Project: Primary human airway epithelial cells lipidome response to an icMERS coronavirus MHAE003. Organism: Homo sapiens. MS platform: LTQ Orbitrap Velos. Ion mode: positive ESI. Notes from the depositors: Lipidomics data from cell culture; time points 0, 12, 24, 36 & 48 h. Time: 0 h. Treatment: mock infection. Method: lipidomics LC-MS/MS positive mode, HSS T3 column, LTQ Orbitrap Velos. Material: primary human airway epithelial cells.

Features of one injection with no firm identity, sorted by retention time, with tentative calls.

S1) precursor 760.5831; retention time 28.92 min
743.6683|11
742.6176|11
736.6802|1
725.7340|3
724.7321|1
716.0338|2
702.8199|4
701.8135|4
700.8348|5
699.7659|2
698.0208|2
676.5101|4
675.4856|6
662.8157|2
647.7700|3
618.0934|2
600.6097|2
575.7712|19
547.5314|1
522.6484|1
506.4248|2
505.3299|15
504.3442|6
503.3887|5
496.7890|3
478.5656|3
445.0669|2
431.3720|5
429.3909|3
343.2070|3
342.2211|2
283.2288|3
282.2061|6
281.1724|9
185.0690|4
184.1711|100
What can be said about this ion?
Tentative composition C42H83NO8P+.

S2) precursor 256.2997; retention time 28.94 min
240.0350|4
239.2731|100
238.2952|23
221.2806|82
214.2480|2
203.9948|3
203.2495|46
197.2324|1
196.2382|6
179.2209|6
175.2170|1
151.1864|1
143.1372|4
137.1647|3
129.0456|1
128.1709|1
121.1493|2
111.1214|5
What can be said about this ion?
Tentative composition C17H38N+. Some main peaks are unassigned, so the spectrum may be mixed.

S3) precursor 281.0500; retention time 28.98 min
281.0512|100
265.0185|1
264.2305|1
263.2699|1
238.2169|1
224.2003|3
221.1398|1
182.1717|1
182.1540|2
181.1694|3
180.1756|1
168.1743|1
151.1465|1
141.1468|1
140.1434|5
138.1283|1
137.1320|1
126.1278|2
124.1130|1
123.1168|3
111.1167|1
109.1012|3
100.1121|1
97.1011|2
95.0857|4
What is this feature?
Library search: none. Formula: undetermined.

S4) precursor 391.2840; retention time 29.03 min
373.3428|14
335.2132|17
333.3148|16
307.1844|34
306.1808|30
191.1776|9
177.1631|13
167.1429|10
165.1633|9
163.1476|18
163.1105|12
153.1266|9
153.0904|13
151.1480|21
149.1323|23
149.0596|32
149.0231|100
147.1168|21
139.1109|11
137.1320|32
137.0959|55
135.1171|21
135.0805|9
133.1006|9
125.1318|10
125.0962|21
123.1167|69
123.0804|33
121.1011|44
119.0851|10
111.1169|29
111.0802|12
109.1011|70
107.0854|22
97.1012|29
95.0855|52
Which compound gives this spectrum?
Tentative composition C24H39O4+.
Assigned peaks: m/z 95.0855 C7H11+; m/z 97.1012 C7H13+; m/z 107.0854 C8H11+; m/z 109.1011 C8H13+; m/z 111.0802 C7H11O+; m/z 111.1169 C8H15+; m/z 119.0851 C9H11+; m/z 121.1011 C9H13+; m/z 123.0804 C8H11O+; m/z 123.1167 C9H15+; m/z 125.0962 C8H13O+; m/z 125.1318 C9H17+; m/z 133.1006 C10H13+; m/z 135.0805 C9H11O+; m/z 135.1171 C10H15+; m/z 137.0959 C9H13O+; m/z 137.1320 C10H17+; m/z 139.1109 C9H15O+; m/z 147.1168 C11H15+; m/z 149.0231 C8H5O3+; m/z 149.0596 C9H9O2+; m/z 149.1323 C11H17+; m/z 151.1480 C11H19+; m/z 153.0904 C9H13O2+; m/z 153.1266 C10H17O+; m/z 163.1476 C12H19+; m/z 165.1633 C12H21+; m/z 167.1429 C11H19O+; m/z 177.1631 C13H21+; m/z 306.1808 C18H26O4+•

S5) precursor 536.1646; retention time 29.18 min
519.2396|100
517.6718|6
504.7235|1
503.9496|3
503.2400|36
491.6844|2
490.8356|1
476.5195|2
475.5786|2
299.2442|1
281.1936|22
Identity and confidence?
Likely siloxane background ion. A better scan would help confirm this.

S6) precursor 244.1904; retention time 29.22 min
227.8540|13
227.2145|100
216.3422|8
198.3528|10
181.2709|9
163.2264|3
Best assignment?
Ion formula C13H26NO3+; adduct and structure open. A better scan would help confirm this. Some main peaks are unassigned, so the spectrum may be mixed.

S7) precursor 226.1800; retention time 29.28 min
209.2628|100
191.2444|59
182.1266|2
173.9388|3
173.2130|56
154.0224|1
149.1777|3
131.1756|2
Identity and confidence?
Tentative composition C13H24NO2+. Some main peaks are unassigned, so the spectrum may be mixed.

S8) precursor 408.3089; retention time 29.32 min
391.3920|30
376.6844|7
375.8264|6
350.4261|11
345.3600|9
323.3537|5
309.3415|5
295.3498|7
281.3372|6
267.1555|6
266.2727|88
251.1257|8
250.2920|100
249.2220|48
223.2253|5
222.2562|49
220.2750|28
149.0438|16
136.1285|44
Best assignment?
Tentative composition C24H42NO4+. A better scan would help confirm this. Some main peaks are unassigned, so the spectrum may be mixed.

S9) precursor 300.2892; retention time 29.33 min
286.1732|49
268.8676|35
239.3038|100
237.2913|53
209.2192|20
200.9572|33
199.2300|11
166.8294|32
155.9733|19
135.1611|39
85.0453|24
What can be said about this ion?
Ion formula C18H38NO2+; adduct and structure open. Some main peaks are unassigned, so the spectrum may be mixed.

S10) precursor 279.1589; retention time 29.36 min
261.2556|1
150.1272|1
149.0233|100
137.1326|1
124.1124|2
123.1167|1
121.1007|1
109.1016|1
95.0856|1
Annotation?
Tentatively Dibutyl phthalate, CCCCOC(=O)c1ccccc1C(=O)OCCCC or a related isomer (C16H22O4, [M+H]+).
Candidates for C16H22O4 [M+H]+, with the chance of each: Dibutyl phthalate, CCCCOC(=O)c1ccccc1C(=O)OCCCC (0.52); Diisobutyl phthalate, CC(C)COC(=O)c1ccccc1C(=O)OCC(C)C (0.07); MEHP, CCCCC(CC)COC(=O)c1ccccc1C(=O)O (0.05); none of these (0.36)
Assigned peaks: m/z 149.0233 C8H5O3+

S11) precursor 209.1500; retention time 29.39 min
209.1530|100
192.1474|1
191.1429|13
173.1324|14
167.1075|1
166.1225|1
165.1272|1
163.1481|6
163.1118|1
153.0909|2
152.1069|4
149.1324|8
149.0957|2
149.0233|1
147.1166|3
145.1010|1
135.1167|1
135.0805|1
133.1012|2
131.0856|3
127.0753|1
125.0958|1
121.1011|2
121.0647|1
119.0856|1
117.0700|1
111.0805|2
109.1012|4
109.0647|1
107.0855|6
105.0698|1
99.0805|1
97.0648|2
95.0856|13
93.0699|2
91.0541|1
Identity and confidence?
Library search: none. Formula: undetermined.

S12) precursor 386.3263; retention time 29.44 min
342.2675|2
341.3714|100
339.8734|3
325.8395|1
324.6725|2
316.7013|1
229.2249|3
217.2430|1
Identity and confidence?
Tentative composition C22H44NO4+. Some main peaks are unassigned, so the spectrum may be mixed.

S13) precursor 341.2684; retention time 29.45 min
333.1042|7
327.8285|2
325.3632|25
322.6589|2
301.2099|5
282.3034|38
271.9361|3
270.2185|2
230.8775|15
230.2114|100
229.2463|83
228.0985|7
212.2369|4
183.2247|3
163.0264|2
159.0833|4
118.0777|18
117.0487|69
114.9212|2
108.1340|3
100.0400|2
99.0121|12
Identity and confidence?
Ion formula C20H37O4+; adduct and structure open. This ion alone may not settle the call. Some main peaks are unassigned, so the spectrum may be mixed.

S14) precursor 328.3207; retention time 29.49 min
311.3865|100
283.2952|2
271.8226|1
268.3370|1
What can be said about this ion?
Ion formula C20H42NO2+; adduct and structure open. Some main peaks are unassigned, so the spectrum may be mixed.

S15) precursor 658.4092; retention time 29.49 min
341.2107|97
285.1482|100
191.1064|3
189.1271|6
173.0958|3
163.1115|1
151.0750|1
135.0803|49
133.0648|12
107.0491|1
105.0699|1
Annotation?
Likely formula C41H52O6 ([M+NH4]+, ion C41H56NO6+).
Candidates for C41H52O6 [M+NH4]+, with the chance of each: CC(C)(C)c1ccc(OCC(O)COc2ccc(C(C)(C)c3ccc(OCC(O)COc4ccc(C(C)(C)C)cc4)cc3)cc2)cc1 (in silico) (0.22); none of these (0.78)
Assigned peaks: m/z 133.0648 C9H9O+; m/z 135.0803 C9H11O+; m/z 189.1271 C13H17O+; m/z 285.1482 C18H21O3+; m/z 341.2107 C22H29O3+

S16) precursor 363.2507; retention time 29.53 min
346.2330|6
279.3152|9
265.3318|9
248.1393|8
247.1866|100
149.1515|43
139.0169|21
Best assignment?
Ion formula C20H36NaO4+; adduct and structure open. A better scan would help confirm this.
